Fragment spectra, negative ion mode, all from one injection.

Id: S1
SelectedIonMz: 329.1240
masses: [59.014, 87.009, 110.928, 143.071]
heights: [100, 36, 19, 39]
Ion formula C15H21O8-; adduct and structure open. This scan alone may not settle the call. Confidence 0.91. The spectrum may be mixed. Elutes at 7.1 min. CE 30.
Peak formulas, by exact mass: m/z 143.071 C7H11O3-; m/z 87.009 C3H3O3-; m/z 59.014 C2H3O2-

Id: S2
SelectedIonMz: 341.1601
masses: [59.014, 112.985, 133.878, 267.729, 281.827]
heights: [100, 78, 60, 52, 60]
Ion formula C17H25O7-; adduct and structure open. This scan alone may not settle the call. The spectrum may be mixed. Elutes at 7.2 min. CE 30.

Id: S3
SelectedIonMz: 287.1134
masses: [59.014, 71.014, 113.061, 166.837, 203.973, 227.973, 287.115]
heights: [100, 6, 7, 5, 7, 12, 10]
Ion formula probably C13H19O7-. Confidence 0.56. The spectrum may be mixed. Elutes at 7.2 min. CE 30.
Peak formulas, by exact mass: m/z 287.115 precursor; m/z 113.061 C6H9O2-; m/z 71.014 C3H3O2-; m/z 59.014 C2H3O2-

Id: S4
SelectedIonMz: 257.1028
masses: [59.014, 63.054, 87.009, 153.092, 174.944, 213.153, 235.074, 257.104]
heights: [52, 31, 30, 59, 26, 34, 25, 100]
Ion formula probably C12H17O6-. Confidence 0.89. The spectrum may be mixed. Elutes at 7.2 min. CE 30.
Peak formulas, by exact mass: m/z 257.104 precursor; m/z 153.092 C9H13O2-; m/z 87.009 C3H3O3-; m/z 59.014 C2H3O2-

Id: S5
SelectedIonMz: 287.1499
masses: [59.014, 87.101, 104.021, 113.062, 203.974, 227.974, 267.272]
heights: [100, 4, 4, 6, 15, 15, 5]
Ion formula probably C14H23O6-. Confidence 0.57. The spectrum may be mixed. Elutes at 7.2 min. CE 30.
Peak formulas, by exact mass: m/z 113.062 C6H9O2-; m/z 59.014 C2H3O2-

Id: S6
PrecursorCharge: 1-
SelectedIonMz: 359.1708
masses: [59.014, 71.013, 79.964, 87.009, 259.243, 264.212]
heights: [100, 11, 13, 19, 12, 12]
Ion formula probably C17H27O8-. Confidence 0.82. Elutes at 7.2 min. CE 30.
Peak formulas, by exact mass: m/z 87.009 C3H3O3-; m/z 71.013 C3H3O2-; m/z 59.014 C2H3O2-

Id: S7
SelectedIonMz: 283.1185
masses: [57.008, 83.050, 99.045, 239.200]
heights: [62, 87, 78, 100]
Ion formula probably C14H19O6-. Confidence 0.64. The spectrum may be mixed. Elutes at 7.2 min. CE 30.
Peak formulas, by exact mass: m/z 99.045 C5H7O2-; m/z 83.050 C5H7O-

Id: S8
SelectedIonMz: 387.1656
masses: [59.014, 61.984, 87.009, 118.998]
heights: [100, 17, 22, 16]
Ion formula probably C18H27O9-. Confidence 0.70. The spectrum may be mixed. Elutes at 7.2 min. CE 30.
Peak formulas, by exact mass: m/z 118.998 C3H3O5-; m/z 87.009 C3H3O3-; m/z 59.014 C2H3O2-

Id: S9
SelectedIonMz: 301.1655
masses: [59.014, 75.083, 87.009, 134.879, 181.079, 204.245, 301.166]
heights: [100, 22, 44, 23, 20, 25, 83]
Ion formula probably C15H25O6-. Confidence 0.84. The spectrum may be mixed. Elutes at 7.2 min. CE 30.
Peak formulas, by exact mass: m/z 301.166 precursor; m/z 87.009 C3H3O3-; m/z 59.014 C2H3O2-

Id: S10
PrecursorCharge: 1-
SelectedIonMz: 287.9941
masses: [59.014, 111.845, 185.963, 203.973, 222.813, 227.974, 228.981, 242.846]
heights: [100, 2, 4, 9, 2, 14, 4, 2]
Precursor loses C2H4O2 to 227.974. Tentative formulas, best first: C8H8N3O5P2-, score 0.53. Top candidate: [M-H]- of C8H9N3O5P2. Assuming C8H8N3O5P2-: main product ions: 227.974 C6H4N3O3P2-, 203.973 C4H4N3O3P2-, 59.014 C2H3O2-. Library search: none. Elutes at 7.2 min. CE 30.

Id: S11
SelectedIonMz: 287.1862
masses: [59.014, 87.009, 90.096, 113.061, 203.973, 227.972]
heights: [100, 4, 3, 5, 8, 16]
Ion formula probably C15H27O5-. Another ion of the same compound would help confirm this. Confidence 0.81. The spectrum may be mixed. Elutes at 7.2 min. CE 30.
Peak formulas, by exact mass: m/z 113.061 C6H9O2-; m/z 87.009 C3H3O3-; m/z 59.014 C2H3O2-

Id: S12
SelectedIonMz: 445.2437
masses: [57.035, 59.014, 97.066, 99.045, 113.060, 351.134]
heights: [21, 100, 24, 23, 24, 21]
Ion formula probably C22H37O9-. Confidence 0.75. The spectrum may be mixed. Elutes at 7.2 min. CE 30.
Peak formulas, by exact mass: m/z 113.060 C6H9O2-; m/z 99.045 C5H7O2-; m/z 97.066 C6H9O-; m/z 59.014 C2H3O2-; m/z 57.035 C3H5O-

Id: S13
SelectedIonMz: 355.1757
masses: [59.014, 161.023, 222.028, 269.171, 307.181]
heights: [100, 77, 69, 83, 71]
Ion formula probably C18H27O7-. The spectrum may be mixed. Elutes at 7.2 min. CE 30.

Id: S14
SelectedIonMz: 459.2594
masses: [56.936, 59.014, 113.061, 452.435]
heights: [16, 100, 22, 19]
Ion formula probably C23H39O9-. Confidence 0.72. The spectrum may be mixed. Elutes at 7.2 min. CE 30.
Peak formulas, by exact mass: m/z 113.061 C6H9O2-; m/z 59.014 C2H3O2-

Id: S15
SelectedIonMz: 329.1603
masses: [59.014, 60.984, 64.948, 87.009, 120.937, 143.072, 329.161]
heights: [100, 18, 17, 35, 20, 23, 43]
Ion formula C16H25O7-; adduct and structure open. This scan alone may not settle the call. Confidence 0.94. The spectrum may be mixed. Elutes at 7.2 min. CE 30.
Peak formulas, by exact mass: m/z 329.161 precursor; m/z 143.072 C7H11O3-; m/z 87.009 C3H3O3-; m/z 59.014 C2H3O2-

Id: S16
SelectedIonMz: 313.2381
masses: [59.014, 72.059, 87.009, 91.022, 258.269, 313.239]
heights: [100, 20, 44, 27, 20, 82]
Ion formula probably C18H33O4-. Confidence 0.80. The spectrum may be mixed. Elutes at 7.2 min. CE 30.
Peak formulas, by exact mass: m/z 313.239 precursor; m/z 87.009 C3H3O3-; m/z 59.014 C2H3O2-

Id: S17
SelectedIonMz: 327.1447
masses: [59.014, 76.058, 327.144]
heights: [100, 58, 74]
Ion formula probably C16H23O7-. This scan alone may not settle the call. Confidence 0.89. The spectrum may be mixed. Elutes at 7.2 min. CE 30.
Peak formulas, by exact mass: m/z 327.144 precursor; m/z 59.014 C2H3O2-

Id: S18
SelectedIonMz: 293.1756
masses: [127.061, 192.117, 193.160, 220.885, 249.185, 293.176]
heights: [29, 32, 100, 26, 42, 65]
Ion C17H25O4-, likely [M-H]- of C17H26O4; structure open. Elutes at 7.2 min. CE 30.

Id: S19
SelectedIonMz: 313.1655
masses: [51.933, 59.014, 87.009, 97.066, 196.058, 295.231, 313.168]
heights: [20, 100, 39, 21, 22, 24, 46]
Ion formula probably C16H25O6-. Confidence 0.66. The spectrum may be mixed. Elutes at 7.2 min. CE 30.
Peak formulas, by exact mass: m/z 313.168 precursor; m/z 97.066 C6H9O-; m/z 87.009 C3H3O3-; m/z 59.014 C2H3O2-

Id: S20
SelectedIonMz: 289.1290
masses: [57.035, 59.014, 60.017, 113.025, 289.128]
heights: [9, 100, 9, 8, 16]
Ion formula C13H21O7-; adduct and structure open. This scan alone may not settle the call. Confidence 0.95. The spectrum may be mixed. Elutes at 7.2 min. CE 30.
Peak formulas, by exact mass: m/z 289.128 precursor; m/z 113.025 C5H5O3-; m/z 59.014 C2H3O2-; m/z 57.035 C3H5O-

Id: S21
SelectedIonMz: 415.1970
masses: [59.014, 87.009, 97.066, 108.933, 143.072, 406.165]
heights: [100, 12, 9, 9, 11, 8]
Ion formula probably C20H31O9-. Confidence 0.71. The spectrum may be mixed. Elutes at 7.2 min. CE 30.
Peak formulas, by exact mass: m/z 143.072 C7H11O3-; m/z 97.066 C6H9O-; m/z 87.009 C3H3O3-; m/z 59.014 C2H3O2-

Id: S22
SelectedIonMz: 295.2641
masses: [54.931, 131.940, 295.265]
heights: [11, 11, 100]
Ion formula probably C19H35O2-. This scan alone may not settle the call. Elutes at 7.2 min. CE 30.

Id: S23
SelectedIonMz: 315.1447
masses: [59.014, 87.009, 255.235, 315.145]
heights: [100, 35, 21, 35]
Ion formula C15H23O7-; adduct and structure open. This scan alone may not settle the call. Confidence 0.93. Elutes at 7.2 min. CE 30.
Peak formulas, by exact mass: m/z 315.145 precursor; m/z 87.009 C3H3O3-; m/z 59.014 C2H3O2-

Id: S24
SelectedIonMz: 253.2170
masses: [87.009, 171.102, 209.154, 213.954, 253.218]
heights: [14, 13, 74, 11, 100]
Ion C16H29O2-, likely [M-H]- of C16H30O2; structure open. Confidence 0.77. The spectrum may be mixed. Elutes at 7.2 min. CE 30.
Peak formulas, by exact mass: m/z 253.218 precursor; m/z 209.154 C13H21O2- (C3H8 lost)

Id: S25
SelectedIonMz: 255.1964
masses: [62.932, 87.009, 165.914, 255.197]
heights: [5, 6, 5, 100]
Ion formula probably C15H27O3-. The spectrum may be mixed. Elutes at 7.2 min. CE 30.

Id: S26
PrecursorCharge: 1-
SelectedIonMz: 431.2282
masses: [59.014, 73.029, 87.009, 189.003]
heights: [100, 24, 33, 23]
Ion formula probably C21H35O9-. Confidence 0.62. Elutes at 7.2 min. CE 30.
Peak formulas, by exact mass: m/z 189.003 C6H5O7-; m/z 87.009 C3H3O3-; m/z 73.029 C3H5O2-; m/z 59.014 C2H3O2-

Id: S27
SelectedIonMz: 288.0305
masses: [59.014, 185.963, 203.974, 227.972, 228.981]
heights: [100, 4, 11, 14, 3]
Tentative formulas, best first: C11H12Cl2N3O2-, score 0.25. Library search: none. The spectrum may be mixed. Elutes at 7.2 min. CE 30.

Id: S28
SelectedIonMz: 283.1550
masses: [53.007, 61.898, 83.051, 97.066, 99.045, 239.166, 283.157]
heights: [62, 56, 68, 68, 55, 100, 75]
Ion formula probably C15H23O5-. The spectrum may be mixed. Elutes at 7.2 min. CE 30.

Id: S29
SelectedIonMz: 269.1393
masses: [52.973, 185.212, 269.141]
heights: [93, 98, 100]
Ion formula probably C14H21O5-. This scan alone may not settle the call. The spectrum may be mixed. Elutes at 7.2 min. CE 30.

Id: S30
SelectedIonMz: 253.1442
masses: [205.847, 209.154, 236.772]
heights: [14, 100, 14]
Ion C14H21O4-, likely [M-H]- of C14H22O4; structure open. Confidence 0.87. The spectrum may be mixed. Elutes at 7.2 min. CE 30.
Possible structures for C14H22O4 [M-H]- (probability): C=C1C(=O)OC(CCCCCCCC)C1C(=O)O 26%; 4-methyl-2-octyl-5-oxo-2H-furan-3-carboxylic acid, CCCCCCCCC1OC(=O)C(C)=C1C(=O)O 3%; none of these 71%
Peak formulas, by exact mass: m/z 209.154 C13H21O2- (CO2 lost)

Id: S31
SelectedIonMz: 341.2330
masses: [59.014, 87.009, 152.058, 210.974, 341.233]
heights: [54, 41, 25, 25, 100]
Ion formula C19H33O5-; adduct and structure open. This scan alone may not settle the call. Confidence 0.97. The spectrum may be mixed. Elutes at 7.2 min. CE 30.
Peak formulas, by exact mass: m/z 341.233 precursor; m/z 87.009 C3H3O3-; m/z 59.014 C2H3O2-

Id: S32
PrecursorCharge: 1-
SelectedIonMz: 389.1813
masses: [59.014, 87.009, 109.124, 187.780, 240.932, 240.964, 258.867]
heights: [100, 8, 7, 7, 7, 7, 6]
Ion formula probably C18H29O9-. Confidence 0.85. The spectrum may be mixed. Elutes at 7.2 min. CE 30.
Peak formulas, by exact mass: m/z 87.009 C3H3O3-; m/z 59.014 C2H3O2-

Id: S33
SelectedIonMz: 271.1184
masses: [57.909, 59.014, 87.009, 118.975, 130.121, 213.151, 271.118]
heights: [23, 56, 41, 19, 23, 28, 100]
Ion formula C13H19O6-; adduct and structure open. This scan alone may not settle the call. Confidence 0.97. Elutes at 7.2 min. CE 30.
Peak formulas, by exact mass: m/z 271.118 precursor; m/z 87.009 C3H3O3-; m/z 59.014 C2H3O2-

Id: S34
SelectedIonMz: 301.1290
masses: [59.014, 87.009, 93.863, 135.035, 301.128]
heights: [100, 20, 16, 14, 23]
Ion formula C14H21O7-; adduct and structure open. This scan alone may not settle the call. Confidence 0.97. The spectrum may be mixed. Elutes at 7.2 min. CE 30.
Peak formulas, by exact mass: m/z 301.128 precursor; m/z 87.009 C3H3O3-; m/z 59.014 C2H3O2-

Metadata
Source: Caenorhabditis elegans
MS platform: Thermo Orbitrap ID-X Tribrid
Sample: genotype: wild type; method: negative mode lipidomics, C18; material: whole worms (day 1 adults); medium: NGM plates with OP50, 51 mM NaCl; time: day 1 adult; sample source: C.Elegans tissue
Data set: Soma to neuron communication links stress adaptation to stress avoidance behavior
